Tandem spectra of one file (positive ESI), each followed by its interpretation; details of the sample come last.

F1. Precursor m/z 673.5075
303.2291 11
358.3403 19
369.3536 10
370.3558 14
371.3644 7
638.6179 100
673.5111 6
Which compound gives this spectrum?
Likely inorganic or metal-containing ion. This scan alone may not settle the call. Estimated probability 0.74. It comes off at 9.4 min.

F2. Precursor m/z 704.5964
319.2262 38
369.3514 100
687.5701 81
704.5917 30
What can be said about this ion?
Likely the lipid CE 20:5;O (C47H74O3, [M+NH4]+). Estimated probability 0.88. It comes off at 9.5 min.
Annotated peaks: 319.2262 = C20H31O3+; 369.3514 = C27H45+; 687.5701 = C47H75O3+ loss of NH3; 704.5917 = C47H78NO3+ (precursor)

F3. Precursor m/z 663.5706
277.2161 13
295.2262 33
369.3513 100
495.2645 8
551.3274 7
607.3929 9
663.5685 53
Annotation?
C45H75O3+; most likely C45H74O3 as [M+H]+. No structure assigned. Likely class: Steroids and steroid derivatives. Estimated probability 0.99. It comes off at 9.5 min.
Chance of each structure for C45H74O3 [M+H]+: 0.14 CCCCCc1oc(CCCCCCC(=O)OC2CCC3(C)C(=CCC4C3CCC3(C)C(C(C)CCCC(C)C)CCC43)C2)c(C)c1C; 0.86 something else
Annotated peaks: 277.2161 = C18H29O2+; 295.2262 = C18H31O3+; 369.3513 = C27H45+; 663.5685 = C45H75O3+ (precursor)

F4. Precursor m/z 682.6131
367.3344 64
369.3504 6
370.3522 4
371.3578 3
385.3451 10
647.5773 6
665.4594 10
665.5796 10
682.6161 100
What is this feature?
Likely the lipid CE 18:2;O (C45H76O3, [M+NH4]+). Estimated probability 0.78. It comes off at 9.5 min.
Annotated peaks: 367.3344 = C27H43+; 369.3504 = C27H45+; 385.3451 = C27H45O+; 647.5773 = C45H75O2+ loss of H2O + NH3; 682.6161 = C45H80NO3+ (precursor)

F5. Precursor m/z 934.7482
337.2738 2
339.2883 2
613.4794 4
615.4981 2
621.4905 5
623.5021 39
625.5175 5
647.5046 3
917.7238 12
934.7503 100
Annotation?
C59H100NO7+; most likely C59H96O7 as [M+NH4]+. No structure assigned. Likely class: Glycerolipids. Estimated probability 0.89. It comes off at 9.6 min.
Annotated peaks: 337.2738 = C21H37O3+; 339.2883 = C21H39O3+; 613.4794 = C39H65O5+; 615.4981 = C39H67O5+; 621.4905 = C41H65O4+; 623.5021 = C41H67O4+; 625.5175 = C41H69O4+; 647.5046 = C43H67O4+; 917.7238 = C59H97O7+ loss of NH3; 934.7503 = C59H100NO7+ (precursor)

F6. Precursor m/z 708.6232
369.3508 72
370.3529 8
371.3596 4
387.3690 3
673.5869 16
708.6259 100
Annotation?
[M+NH4]+ of C47H78O3; a weak lead is CCCc1oc(CCCCCCCCCCC(=O)OC2CCC3(C)C(=CCC4C3CCC3(C)C(C(C)CCCC(C)C)CCC43)C2)c(C)c1C or something close to it. Likely class: Steroids and steroid derivatives. Estimated probability 0.52. It comes off at 9.9 min.
Annotated peaks: 369.3508 = C27H45+; 673.5869 = C47H77O2+ loss of H2O + NH3; 708.6259 = C47H82NO3+ (precursor)

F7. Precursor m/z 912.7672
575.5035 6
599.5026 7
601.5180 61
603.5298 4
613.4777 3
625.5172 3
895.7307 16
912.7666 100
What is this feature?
Tentative composition C57H102NO7+. It comes off at 9.9 min.
Annotated peaks: 575.5035 = C37H67O4+; 599.5026 = C39H67O4+; 601.5180 = C39H69O4+; 625.5172 = C41H69O4+; 912.7666 = C57H102NO7+ (precursor)

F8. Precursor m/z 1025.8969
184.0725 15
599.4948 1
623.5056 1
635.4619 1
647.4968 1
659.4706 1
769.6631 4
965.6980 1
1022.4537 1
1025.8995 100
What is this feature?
[M]+ of C61H122N2O7P; a weak lead is CCCCCCCCCCCCCC=CC(OC(=O)CCCCCCCCCCCCC)C(COP(=O)(O)OCC[N+](C)(C)C)NC(=O)CCCCCCCCCCCCCCCCCCCCCCC or something close to it. Likely class: Organonitrogen compounds. This scan alone may not settle the call. Estimated probability 0.51. It comes off at 10.0 min.
Annotated peaks: 184.0725 = C5H15NO4P+; 647.4968 = C36H72O7P+; 1025.8995 = C61H122N2O7P+ (precursor)

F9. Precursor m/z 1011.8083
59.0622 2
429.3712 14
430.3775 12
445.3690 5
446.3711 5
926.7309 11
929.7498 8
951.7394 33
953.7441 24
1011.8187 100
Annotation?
Tentative composition C65H107N2O6+. This ion alone may not settle the call. Estimated probability 0.73. It comes off at 10.2 min.
Annotated peaks: 429.3712 = C29H49O2+; 445.3690 = C29H49O3+; 926.7309 = C61H98O6+•; 929.7498 = C63H97N2O3+ loss of C2H10O3; 951.7394 = C63H99O6+ loss of C2H8N2; 953.7441 = C62H99NO6+•; 1011.8187 = C65H107N2O6+ (precursor)

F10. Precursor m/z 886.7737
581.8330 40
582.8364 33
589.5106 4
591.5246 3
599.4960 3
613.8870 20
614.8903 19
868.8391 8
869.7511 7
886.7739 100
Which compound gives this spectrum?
The ion is C56H102NO6+. The selected precursor is its M+2 isotope peak. It comes off at 10.2 min.

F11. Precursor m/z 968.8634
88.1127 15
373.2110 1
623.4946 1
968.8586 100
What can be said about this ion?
Tentative composition C62H114NO6+. This scan alone may not settle the call. Estimated probability 0.72. It comes off at 10.3 min.

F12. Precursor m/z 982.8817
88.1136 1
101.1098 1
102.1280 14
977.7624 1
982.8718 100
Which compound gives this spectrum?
The ion is C63H116NO6+. Likely class: Glycerolipids. This scan alone may not settle the call. Estimated probability 0.98. It comes off at 10.4 min.

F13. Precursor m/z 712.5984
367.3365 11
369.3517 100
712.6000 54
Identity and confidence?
A weak lead: CE 22:7, C49H74O2, [M+NH4]+. Estimated probability 0.65. It comes off at 10.4 min.
Annotated peaks: 367.3365 = C27H43+; 369.3517 = C27H45+; 712.6000 = C49H78NO2+ (precursor)

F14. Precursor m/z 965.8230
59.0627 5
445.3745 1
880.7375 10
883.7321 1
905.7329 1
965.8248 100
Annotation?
Tentative composition C61H109N2O6+. This ion alone may not settle the call. Estimated probability 0.68. It comes off at 10.4 min.
Annotated peaks: 880.7375 = C56H98NO6+ loss of C5H11N; 965.8248 = C61H109N2O6+ (precursor)

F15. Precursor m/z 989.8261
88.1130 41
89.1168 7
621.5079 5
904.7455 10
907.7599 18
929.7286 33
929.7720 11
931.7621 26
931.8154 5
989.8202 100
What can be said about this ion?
Tentative composition C63H109N2O6+. This ion alone may not settle the call. Estimated probability 0.54. It comes off at 10.4 min.
Annotated peaks: 88.1130 = C5H14N+; 621.5079 = C38H69O6+; 907.7599 = C61H99N2O3+ loss of C2H10O3; 929.7720 = C60H101N2O5+ loss of C3H8O; 931.7621 = C60H101NO6+•; 989.8202 = C63H109N2O6+ (precursor)

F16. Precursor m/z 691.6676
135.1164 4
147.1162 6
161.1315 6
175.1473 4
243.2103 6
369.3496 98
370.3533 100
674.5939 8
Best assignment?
By mass alone: 161.1315 C12H17+, 147.1162 C11H15+. Ranked ion formulas (unconfirmed): C44H87N2O3+, score 0.12. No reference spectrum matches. It comes off at 10.6 min.

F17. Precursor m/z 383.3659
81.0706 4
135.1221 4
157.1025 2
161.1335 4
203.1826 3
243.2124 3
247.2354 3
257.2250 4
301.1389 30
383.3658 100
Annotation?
The ion is C28H47+. This scan alone may not settle the call. It comes off at 10.7 min.

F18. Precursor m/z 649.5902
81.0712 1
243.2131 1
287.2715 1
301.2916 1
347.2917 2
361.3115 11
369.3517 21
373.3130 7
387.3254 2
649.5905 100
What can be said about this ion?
A weak lead: CE 18:2, C45H76O2, [M+H]+. Estimated probability 0.56. It comes off at 10.7 min.
Annotated peaks: 287.2715 = C21H35+; 361.3115 = C24H41O2+; 369.3517 = C27H45+; 387.3254 = C26H43O2+; 649.5905 = C45H77O2+ (precursor)

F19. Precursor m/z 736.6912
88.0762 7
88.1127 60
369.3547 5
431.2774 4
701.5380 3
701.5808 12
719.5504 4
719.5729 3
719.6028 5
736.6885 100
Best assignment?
By mass alone: 88.1127 C5H14N+, 88.0762 C4H10NO+. Ranked ion formulas (unconfirmed): C50H90NO2+, score 0.08. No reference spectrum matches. It comes off at 10.8 min.

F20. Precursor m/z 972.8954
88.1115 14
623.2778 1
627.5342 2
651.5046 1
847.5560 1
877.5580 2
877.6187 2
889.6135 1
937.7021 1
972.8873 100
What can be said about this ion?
Tentative composition C62H118NO6+. Likely class: Glycerolipids. This scan alone may not settle the call. Estimated probability 0.81. It comes off at 10.8 min.

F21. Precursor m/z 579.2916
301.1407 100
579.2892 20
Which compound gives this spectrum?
The ion is C32H44NaO8+. This scan alone may not settle the call. Estimated probability 0.97. It comes off at 11.2 min.
Annotated peaks: 301.1407 = C16H22NaO4+; 579.2892 = C32H44NaO8+ (precursor)

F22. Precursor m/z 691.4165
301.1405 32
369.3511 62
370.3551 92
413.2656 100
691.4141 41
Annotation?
Tentative composition C40H60NaO8+. Estimated probability 0.68. It comes off at 11.2 min.
Annotated peaks: 301.1405 = C16H22NaO4+; 369.3511 = C27H45+; 691.4141 = C40H60NaO8+ (precursor)

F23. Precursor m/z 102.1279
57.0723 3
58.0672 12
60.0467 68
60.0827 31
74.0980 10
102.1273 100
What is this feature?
Tentative composition C6H16N+. May be an in-source fragment. It comes off at 11.2 min.

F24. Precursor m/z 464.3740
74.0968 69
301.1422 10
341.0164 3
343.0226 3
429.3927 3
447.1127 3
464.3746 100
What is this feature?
Tentative composition C28H50NO4+. This scan alone may not settle the call. Estimated probability 0.76. It comes off at 11.3 min.
Annotated peaks: 74.0968 = C4H12N+; 464.3746 = C28H50NO4+ (precursor)

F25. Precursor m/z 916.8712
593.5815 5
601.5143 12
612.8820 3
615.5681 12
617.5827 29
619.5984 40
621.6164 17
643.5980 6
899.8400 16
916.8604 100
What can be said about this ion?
Tentative composition C59H114NO5+. It comes off at 11.4 min.
Annotated peaks: 615.5681 = C41H75O3+; 617.5827 = C41H77O3+; 619.5984 = C41H79O3+; 621.6164 = C41H81O3+; 643.5980 = C43H79O3+; 899.8400 = C59H111O5+ loss of NH3; 916.8604 = C59H114NO5+ (precursor)

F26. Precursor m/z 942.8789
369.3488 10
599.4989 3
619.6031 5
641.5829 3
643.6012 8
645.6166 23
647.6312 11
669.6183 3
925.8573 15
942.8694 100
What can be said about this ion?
No confident formula. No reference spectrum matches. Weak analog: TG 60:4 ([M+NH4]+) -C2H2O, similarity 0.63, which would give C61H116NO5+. It comes off at 11.4 min.

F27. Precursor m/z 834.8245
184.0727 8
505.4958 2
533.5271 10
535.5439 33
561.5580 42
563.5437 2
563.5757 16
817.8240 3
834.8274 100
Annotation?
Tentative composition C54H108NO4+. Estimated probability 0.63. It comes off at 11.5 min.
Annotated peaks: 505.4958 = C34H65O2+; 533.5271 = C36H69O2+; 535.5439 = C36H71O2+; 561.5580 = C38H73O2+; 563.5757 = C38H75O2+; 834.8274 = C54H108NO4+ (precursor)

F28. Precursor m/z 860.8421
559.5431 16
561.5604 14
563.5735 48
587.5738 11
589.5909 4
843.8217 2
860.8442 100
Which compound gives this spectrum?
Tentative composition C56H110NO4+. Estimated probability 0.57. It comes off at 11.5 min.
Chance of each structure for C56H106O4 [M+NH4]+: 0.48 CCCCCC=CCC=CCCCCCCCC(=O)OCCCCCCCCCCCCCCCCCCCCCCCCCCCCCCCCCCCCCC(=O)O; 0.52 something else
Annotated peaks: 559.5431 = C38H71O2+; 561.5604 = C38H73O2+; 563.5735 = C38H75O2+; 587.5738 = C40H75O2+; 589.5909 = C40H77O2+; 860.8442 = C56H110NO4+ (precursor)

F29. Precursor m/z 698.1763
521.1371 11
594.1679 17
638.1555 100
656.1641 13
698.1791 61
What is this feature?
Mass differences fit C2H2O to 656.1641, C2H4O2 to 638.1555. No confident formula. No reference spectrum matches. It comes off at 11.7 min.

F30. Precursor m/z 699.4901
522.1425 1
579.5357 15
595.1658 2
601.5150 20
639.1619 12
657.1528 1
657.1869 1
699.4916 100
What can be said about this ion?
The ion is C37H73NaO8P+. This scan alone may not settle the call. It comes off at 11.7 min.

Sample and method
Organism or sample type: Mus musculus
Study design: Male C57BL6 mice were fed control or high-fat diet, some given streptozotocin, and some switched back from high-fat to control chow (diet reversal). Plasma, sciatic nerve and dorsal root ganglia were collected at 16 or 24 weeks of age to study effects on neuropathy by lipidomics.
Sample metadata: strain: C57BL/6; time: 16 weeks of age; material: plasma; treatment: high-fat diet
Title: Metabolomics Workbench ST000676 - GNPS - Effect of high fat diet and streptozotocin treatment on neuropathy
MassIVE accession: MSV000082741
